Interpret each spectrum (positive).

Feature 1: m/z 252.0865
118.064 40
120.055 24
120.080 583 C8H10N+ phenylalanine immonium
121.082 42
129.042 28
145.100 26
146.059 131 C9H8NO+
159.116 26
166.087 60 C9H12NO2+ (piece *NC(Cc1ccccc1)C(=O)O)
188.070 182 C11H10NO2+ (CH2O2 + H2O lost)
206.039 27
206.081 999 C11H12NO3+ (CH2O2 lost)
207.084 110
217.159 25
234.077 44
252.083 93
-> Likely n-carboxyacetyl-d-phenylalanine, O=C(O)CC(=O)NC(Cc1ccccc1)C(=O)O (C12H13NO5, [M+H]+). Class: Carboxylic acids and derivatives. Confidence 0.73. Eluted at 2.0 min.
Ranked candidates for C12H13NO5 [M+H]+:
- n-carboxyacetyl-d-phenylalanine, O=C(O)CC(=O)NC(Cc1ccccc1)C(=O)O (73%)
- something else (27%)

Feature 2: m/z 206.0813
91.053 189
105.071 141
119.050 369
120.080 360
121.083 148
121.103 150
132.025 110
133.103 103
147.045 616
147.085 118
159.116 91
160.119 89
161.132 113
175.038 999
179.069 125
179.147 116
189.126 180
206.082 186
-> Best ion formula, uncertain: C11H12NO3+. May be an in-source fragment. Eluted at 2.0 min.

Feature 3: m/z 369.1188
91.054 579 C7H7+
97.028 211 C5H5O2+
103.037 93
113.023 228 C5H5O3+
141.018 152 C6H5O4+
144.102 117
145.030 179
147.044 110 C9H7O2+
175.038 206
177.054 507 C10H9O3+
193.087 999
207.065 803 C11H11O4+
215.056 106 C9H11O6+
235.097 203 C13H15O4+
336.121 133
351.111 164
367.167 205
369.116 529 C17H21O9+ precursor
-> The ion is C17H21O9+. Confidence 0.99. Eluted at 2.0 min.

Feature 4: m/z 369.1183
91.054 878 C7H7+
97.029 220 C5H5O2+
113.022 185 C5H5O3+
137.060 207 C8H9O2+
144.102 331
145.029 292 C9H5O2+
147.047 219
159.027 191
175.036 359
177.055 713 C10H9O3+
187.060 170 C8H11O5+
191.145 207
193.088 824
207.065 999 C11H11O4+
235.096 297 C13H15O4+
351.113 273
367.160 265
369.120 951 C17H21O9+ precursor
-> Likely formula C17H20O9 ([M+H]+, ion C17H21O9+). This scan alone may not settle the call. Confidence 0.78. Eluted at 2.0 min.

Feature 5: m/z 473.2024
85.029 179 C4H5O2+
119.087 126
121.101 127 C9H13+
123.118 155
127.039 332 C6H7O3+
145.049 207 C6H9O4+
147.117 186 C11H15+
149.096 170 C10H13O+
177.055 315 C10H9O3+
189.128 206
207.066 240 C11H11O4+
207.139 999
225.149 790 C13H21O3+
229.086 867 C14H13O3+
230.089 128
243.103 142
471.215 383
473.201 321 C22H33O11+ precursor
-> Likely formula C22H32O11 ([M+H]+, ion C22H33O11+). This scan alone may not settle the call. Confidence 0.72. Eluted at 2.0 min.

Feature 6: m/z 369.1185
91.055 141 C7H7+
119.047 98
127.039 79 C6H7O3+
144.102 148
175.039 416 C10H7O3+
177.056 135
193.086 97 C11H13O3+
203.073 102
207.065 999 C11H11O4+
208.071 145
235.097 110 C13H15O4+
248.085 71
336.125 121
351.108 178 C17H19O8+ (H2O lost)
367.146 84
367.166 104
367.289 69
369.116 330 C17H21O9+ precursor
-> Likely formula C17H20O9 ([M+H]+, ion C17H21O9+). Confidence 0.88. Eluted at 2.0 min.

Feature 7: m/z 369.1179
85.028 110 C4H5O2+
91.056 56
109.028 55 C6H5O2+
119.049 109 C8H7O+
127.036 48
144.101 130
147.044 171 C9H7O2+
151.075 54 C9H11O2+
175.039 520 C10H7O3+
177.057 114
207.066 999 C11H11O4+
208.068 98
209.152 135
351.112 211
352.117 68
367.161 78
367.286 47
369.121 312 C17H21O9+ precursor
-> Likely formula C17H20O9 ([M+H]+, ion C17H21O9+). This scan alone may not settle the call. Confidence 0.89. Eluted at 2.0 min.

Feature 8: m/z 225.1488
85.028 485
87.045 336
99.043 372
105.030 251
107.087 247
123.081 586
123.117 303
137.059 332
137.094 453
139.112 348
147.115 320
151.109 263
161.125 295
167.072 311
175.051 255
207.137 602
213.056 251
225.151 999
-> Mass differences fit H2O to 207.137. Candidate ion formulas, none certain: C13H21O3+, score 0.82. Assuming C13H21O3+: peaks explained: 207.137 C13H19O2+, 139.112 C9H15O+, 137.059 C8H9O2+, 123.117 C9H15+, 123.081 C8H11O+, 99.043 C5H7O2+, 87.045 C4H7O2+, 85.028 C4H5O2+. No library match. Eluted at 2.1 min.

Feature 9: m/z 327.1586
183.079 55 C13H11O+
185.059 37 C12H9O2+
211.077 47
213.089 33
239.071 284 C15H11O3+ (C5H12O lost)
241.049 116 C14H9O4+ (C6H14 lost)
243.097 36
253.083 40
255.066 85
259.095 39 C15H15O4+ (C5H8 lost)
271.098 284
281.121 49
282.167 42
285.113 213 C17H17O4+ (C3H6 lost)
286.113 33
297.113 192 C18H17O4+ (C2H6 lost)
298.114 42
327.160 999 C20H23O4+ precursor
-> Likely formula C20H22O4 ([M+H]+, ion C20H23O4+). This scan alone may not settle the call. Confidence 0.84. Eluted at 2.1 min.
Ranked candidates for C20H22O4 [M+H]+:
- Dentatin, C=CC(C)(C)c1c2c(c(OC)c3ccc(=O)oc13)C=CC(C)(C)O2 (30%)
- C=CC(C)(C)c1c(OC)c2c(c3ccc(=O)oc13)OC(C)(C)C=C2 (8%)
- CC=CCc1c(C=Cc2ccc(O)c(OC)c2)cc(O)cc1OC (6%)
- something else (56%)

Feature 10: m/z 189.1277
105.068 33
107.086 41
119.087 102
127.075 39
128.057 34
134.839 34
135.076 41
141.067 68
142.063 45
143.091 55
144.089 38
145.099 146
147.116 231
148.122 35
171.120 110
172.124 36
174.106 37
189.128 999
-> Best ion formula, uncertain: C13H17O+. Eluted at 2.1 min.

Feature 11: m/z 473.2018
85.028 306 C4H5O2+
121.102 139 C9H13+
123.117 369 C9H15+
127.039 271 C6H7O3+
145.028 155 C9H5O2+
145.049 181 C6H9O4+
147.117 160 C11H15+
149.096 288 C10H13O+
177.055 510
189.129 174
207.068 333
207.138 999 C13H19O2+
222.113 548
223.118 189
225.149 740 C13H21O3+
229.086 574 C14H13O3+
245.119 125
471.183 191
-> Likely formula C22H32O11 ([M+H]+, ion C22H33O11+). Confidence 0.90. Eluted at 2.1 min.

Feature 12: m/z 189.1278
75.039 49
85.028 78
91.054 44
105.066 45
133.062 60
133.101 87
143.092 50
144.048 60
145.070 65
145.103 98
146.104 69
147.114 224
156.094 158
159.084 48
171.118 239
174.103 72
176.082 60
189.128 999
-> Best ion formula, uncertain: C13H17O+. Eluted at 2.1 min.

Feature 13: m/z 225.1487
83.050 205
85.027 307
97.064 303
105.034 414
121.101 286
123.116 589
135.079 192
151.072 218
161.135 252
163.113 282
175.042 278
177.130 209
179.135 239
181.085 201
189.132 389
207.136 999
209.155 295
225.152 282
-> The ion is C13H21O3+. Eluted at 2.1 min.

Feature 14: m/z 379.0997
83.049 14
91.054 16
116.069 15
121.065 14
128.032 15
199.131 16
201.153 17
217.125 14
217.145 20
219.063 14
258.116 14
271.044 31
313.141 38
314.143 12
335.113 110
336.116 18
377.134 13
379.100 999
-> Best ion formula, uncertain: C16H20NaO9+. Eluted at 2.1 min.

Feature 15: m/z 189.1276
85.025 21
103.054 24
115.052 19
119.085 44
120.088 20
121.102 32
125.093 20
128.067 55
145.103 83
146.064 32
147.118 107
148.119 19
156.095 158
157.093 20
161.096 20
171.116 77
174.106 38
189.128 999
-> Best ion formula, uncertain: C13H17O+. Eluted at 2.1 min.

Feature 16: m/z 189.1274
117.072 20
119.085 51 C9H11+ (C4H6O lost)
128.061 16
129.070 21 C10H9+ (C3H8O lost)
131.050 16 C9H7O+ (C4H10 lost)
131.083 35
133.102 19 C10H13+ (C3H4O lost)
141.069 37
145.101 81 C11H13+ (C2H4O lost)
147.116 175 C11H15+ (C2H2O lost)
148.121 28
156.093 68 C12H12+•
157.100 17
159.081 25 C11H11O+ (C2H6 lost)
159.119 30
171.118 103
172.125 17
189.128 999 C13H17O+ precursor
-> Likely formula C13H16O ([M+H]+, ion C13H17O+). Confidence 0.86. Eluted at 2.2 min.

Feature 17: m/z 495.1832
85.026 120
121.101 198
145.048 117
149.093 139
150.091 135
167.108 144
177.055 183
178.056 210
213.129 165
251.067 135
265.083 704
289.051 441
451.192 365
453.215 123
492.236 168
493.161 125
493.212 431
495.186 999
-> The ion is C22H32NaO11+. This scan alone may not settle the call. Eluted at 2.2 min.

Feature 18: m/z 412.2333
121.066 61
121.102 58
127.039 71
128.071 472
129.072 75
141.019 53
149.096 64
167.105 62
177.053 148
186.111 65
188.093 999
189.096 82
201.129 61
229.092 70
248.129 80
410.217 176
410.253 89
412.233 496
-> Best ion formula, uncertain: C21H34NO7+. This scan alone may not settle the call. Eluted at 2.2 min.

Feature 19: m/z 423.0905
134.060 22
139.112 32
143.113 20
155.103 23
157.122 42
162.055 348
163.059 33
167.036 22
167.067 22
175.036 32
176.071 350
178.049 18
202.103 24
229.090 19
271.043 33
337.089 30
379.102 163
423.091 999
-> Best ion formula, uncertain: C17H20NaO11+. Eluted at 2.2 min.

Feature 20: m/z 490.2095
85.029 179 C4H5O2+
105.017 300
121.065 228 C8H9O+
125.060 228 C7H9O2+
127.037 194
145.050 292 C6H9O4+
175.038 178
177.055 731 C10H9O3+
205.124 228
207.065 279 C11H11O4+
207.138 220 C13H19O2+
229.086 293 C14H13O3+
243.099 167
259.096 866 C15H15O4+
260.099 199
487.217 999
488.220 392
490.211 326 C25H32NO9+ precursor
-> Likely formula C25H31NO9 ([M+H]+, ion C25H32NO9+). This scan alone may not settle the call. Confidence 0.77. Eluted at 2.2 min.
Ranked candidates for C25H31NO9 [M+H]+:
- CNCCc1ccc(OC2OC(COC(=O)C=Cc3ccc(O)c(OC)c3)C(O)C(O)C2O)cc1 (in silico) (13%)
- something else (87%)

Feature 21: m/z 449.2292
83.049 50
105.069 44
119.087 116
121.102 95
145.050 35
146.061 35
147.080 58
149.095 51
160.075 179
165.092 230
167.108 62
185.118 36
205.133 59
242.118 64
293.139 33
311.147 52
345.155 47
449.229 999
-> Low-mass fragments fit 105.069 C8H9+. No confident formula. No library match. Eluted at 2.3 min.

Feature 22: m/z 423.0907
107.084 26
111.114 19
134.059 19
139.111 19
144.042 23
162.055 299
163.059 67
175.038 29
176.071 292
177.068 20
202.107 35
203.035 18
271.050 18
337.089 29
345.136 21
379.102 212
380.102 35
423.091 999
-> The ion is C17H20NaO11+. This scan alone may not settle the call. Eluted at 2.3 min.

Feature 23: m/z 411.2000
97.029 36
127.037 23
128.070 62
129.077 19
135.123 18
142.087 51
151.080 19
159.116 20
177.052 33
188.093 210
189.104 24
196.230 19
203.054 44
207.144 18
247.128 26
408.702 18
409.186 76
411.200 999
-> Low-mass fragments fit 159.116 C12H15+, 142.087 C7H12NO2+, 97.029 C5H5O2+. No confident formula. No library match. Eluted at 2.3 min.

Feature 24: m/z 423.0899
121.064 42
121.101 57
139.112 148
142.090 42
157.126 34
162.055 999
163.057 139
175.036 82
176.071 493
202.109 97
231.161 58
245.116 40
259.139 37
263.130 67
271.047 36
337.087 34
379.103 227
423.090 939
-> Best ion formula, uncertain: C17H20NaO11+. This scan alone may not settle the call. Much of the strong signal is not assigned to this ion. Eluted at 2.3 min.

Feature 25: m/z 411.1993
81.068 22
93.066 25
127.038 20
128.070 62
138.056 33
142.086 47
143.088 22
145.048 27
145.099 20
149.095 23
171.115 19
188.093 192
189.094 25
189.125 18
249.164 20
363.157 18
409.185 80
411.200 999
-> Low-mass fragments fit 142.086 C7H12NO2+. No confident formula. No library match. Eluted at 2.3 min.

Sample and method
Source: Citrus sinensis
Instrument: maXis 4G
Study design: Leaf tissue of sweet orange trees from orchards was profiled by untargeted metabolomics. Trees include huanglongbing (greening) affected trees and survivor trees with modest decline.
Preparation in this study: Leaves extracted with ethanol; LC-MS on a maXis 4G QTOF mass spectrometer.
Sample: method: maXis 4G LC-MS; extract: ethanol; material: leaf
Data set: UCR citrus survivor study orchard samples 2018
